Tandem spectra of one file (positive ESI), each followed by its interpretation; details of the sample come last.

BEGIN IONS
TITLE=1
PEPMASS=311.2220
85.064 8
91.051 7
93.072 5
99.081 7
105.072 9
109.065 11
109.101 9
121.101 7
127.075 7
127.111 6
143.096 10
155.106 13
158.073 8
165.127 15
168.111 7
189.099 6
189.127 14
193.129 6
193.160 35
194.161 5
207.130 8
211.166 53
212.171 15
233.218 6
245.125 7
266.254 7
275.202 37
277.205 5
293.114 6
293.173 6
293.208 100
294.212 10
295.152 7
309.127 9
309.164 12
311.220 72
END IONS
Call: Ion C18H31O4+, likely [M+H]+ of C18H30O4; structure open. Confidence 0.75. RT = 3.7 min.
Assigned peaks: 311.220 precursor; 293.208 C18H29O3+ (H2O lost); 275.202 C18H27O2+ (2 H2O lost); 165.127 C11H17O+; 155.106 C9H15O2+; 127.111 C8H15O+; 127.075 C7H11O2+; 121.101 C9H13+; 109.101 C8H13+; 109.065 C7H9O+; 99.081 C6H11O+; 85.064 C5H9O+

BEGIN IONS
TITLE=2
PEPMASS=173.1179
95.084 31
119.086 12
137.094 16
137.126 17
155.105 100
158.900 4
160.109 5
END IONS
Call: Tentative composition C9H17O3+. A better scan would help confirm this. RT = 3.8 min

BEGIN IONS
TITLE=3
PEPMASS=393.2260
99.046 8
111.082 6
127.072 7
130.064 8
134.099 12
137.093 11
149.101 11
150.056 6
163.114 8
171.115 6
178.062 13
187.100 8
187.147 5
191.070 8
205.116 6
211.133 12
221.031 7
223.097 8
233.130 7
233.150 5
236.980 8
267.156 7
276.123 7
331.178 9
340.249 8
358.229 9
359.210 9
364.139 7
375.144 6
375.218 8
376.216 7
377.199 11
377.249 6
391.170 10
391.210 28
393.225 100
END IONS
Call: Tentative composition C20H34NaO6+. A better scan would help confirm this. RT = 3.8 min

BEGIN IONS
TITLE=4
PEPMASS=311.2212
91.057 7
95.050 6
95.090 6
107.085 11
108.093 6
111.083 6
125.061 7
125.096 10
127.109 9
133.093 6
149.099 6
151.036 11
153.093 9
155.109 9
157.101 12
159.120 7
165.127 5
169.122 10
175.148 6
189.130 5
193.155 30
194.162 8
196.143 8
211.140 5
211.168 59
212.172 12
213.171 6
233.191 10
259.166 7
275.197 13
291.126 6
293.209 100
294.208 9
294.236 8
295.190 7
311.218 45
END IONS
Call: Ion C18H31O4+, likely [M+H]+ of C18H30O4; structure open. Confidence 0.81. RT = 3.8 min.
Assigned peaks: 311.218 precursor; 295.190 C17H27O4+ (CH4 lost); 293.209 C18H29O3+ (H2O lost); 233.191 C16H25O+ (C2H6O3 lost); 211.168 C13H23O2+; 175.148 C13H19+; 169.122 C10H17O2+; 165.127 C11H17O+; 157.101 C12H13+; 125.096 C8H13O+; 107.085 C8H11+

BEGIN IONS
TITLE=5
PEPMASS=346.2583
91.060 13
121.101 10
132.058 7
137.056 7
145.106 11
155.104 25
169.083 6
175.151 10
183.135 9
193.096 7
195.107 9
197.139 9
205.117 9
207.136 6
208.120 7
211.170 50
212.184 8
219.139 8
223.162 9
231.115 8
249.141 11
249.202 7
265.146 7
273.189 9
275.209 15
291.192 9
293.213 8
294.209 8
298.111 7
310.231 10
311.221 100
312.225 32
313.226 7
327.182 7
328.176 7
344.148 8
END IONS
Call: Tentative composition C18H36NO5+. Confidence 0.60. RT = 3.8 min.
Assigned peaks: 311.221 C18H31O4+ (H2O + NH3 lost); 293.213 C18H29O3+ (2 H2O + NH3 lost); 211.170 C13H23O2+; 121.101 C9H13+

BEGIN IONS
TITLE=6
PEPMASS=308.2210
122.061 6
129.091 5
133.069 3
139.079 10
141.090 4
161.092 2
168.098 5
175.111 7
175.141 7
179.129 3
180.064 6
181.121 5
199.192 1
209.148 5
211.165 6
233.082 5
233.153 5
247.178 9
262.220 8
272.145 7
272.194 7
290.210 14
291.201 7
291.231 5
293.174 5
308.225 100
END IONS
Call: Neutral losses: H2O to 290.210. Low-mass fragments fit 129.091 C7H13O2+, 122.061 C7H8NO+. RT = 3.8 min

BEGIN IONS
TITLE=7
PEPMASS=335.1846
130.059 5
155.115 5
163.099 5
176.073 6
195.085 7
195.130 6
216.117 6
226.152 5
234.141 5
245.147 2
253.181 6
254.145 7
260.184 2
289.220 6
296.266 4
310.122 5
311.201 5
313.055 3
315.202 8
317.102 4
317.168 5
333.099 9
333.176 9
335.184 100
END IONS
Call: Tentative composition C17H28NaO5+. A better scan would help confirm this. RT = 3.8 min

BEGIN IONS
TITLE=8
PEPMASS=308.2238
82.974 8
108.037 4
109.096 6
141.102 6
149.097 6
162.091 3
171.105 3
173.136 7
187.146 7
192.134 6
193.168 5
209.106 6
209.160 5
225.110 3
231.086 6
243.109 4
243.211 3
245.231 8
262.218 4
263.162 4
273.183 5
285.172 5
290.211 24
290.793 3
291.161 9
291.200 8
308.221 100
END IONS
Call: The ion is C18H30NO3+. A better scan would help confirm this. RT = 3.8 min

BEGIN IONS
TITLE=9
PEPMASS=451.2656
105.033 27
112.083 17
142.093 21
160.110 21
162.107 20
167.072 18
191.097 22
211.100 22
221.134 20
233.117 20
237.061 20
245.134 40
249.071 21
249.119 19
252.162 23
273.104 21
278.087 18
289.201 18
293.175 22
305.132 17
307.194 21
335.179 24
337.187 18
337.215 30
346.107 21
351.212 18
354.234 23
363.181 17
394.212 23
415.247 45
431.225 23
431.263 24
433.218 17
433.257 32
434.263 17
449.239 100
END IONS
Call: Tentative composition C23H40NaO7+. RT = 3.8 min

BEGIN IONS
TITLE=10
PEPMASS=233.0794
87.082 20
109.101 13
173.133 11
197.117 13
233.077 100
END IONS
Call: Tentative composition C11H14NaO4+. A better scan would help confirm this. RT = 3.9 min

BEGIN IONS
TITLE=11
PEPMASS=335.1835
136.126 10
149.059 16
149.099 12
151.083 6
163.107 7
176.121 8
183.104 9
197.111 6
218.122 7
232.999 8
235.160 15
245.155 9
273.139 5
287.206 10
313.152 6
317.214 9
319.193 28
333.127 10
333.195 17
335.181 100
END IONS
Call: Tentative composition C17H28NaO5+. A better scan would help confirm this. RT = 3.9 min

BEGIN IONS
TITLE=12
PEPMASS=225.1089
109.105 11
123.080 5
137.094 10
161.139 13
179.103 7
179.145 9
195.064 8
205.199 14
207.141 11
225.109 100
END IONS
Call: Tentative composition C10H18NaO4+. A better scan would help confirm this. RT = 3.9 min

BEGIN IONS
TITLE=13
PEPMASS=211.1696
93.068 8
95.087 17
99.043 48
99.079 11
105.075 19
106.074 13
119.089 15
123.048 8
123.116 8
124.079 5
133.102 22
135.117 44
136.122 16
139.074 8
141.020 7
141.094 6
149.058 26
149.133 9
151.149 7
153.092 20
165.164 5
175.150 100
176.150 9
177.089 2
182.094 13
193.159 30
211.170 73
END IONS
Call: The ion is C13H23O2+. A better scan would help confirm this. RT = 3.9 min

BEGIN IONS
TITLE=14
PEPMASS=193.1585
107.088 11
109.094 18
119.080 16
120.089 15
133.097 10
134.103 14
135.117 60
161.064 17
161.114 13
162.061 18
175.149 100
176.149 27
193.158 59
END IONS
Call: The ion is C13H21O+. A better scan would help confirm this. RT = 3.9 min

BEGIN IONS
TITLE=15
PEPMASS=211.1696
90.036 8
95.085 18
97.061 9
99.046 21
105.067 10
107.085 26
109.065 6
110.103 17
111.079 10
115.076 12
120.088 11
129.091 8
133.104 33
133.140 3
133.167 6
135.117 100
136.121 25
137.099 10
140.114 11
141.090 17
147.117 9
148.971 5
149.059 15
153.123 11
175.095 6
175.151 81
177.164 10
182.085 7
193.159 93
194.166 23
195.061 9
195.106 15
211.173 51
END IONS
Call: Neutral losses: H2O to 193.159. Low-mass fragments fit 135.117 C10H15+, 95.085 C7H11+. RT = 3.9 min

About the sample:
Sample origin: Homo sapiens
Instrument: maXis
Preparation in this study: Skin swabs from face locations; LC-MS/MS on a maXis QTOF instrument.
Time: day 1, 24 hours after first use
Treatment: Colgate facial cleanser
Material: facial skin swab
Study: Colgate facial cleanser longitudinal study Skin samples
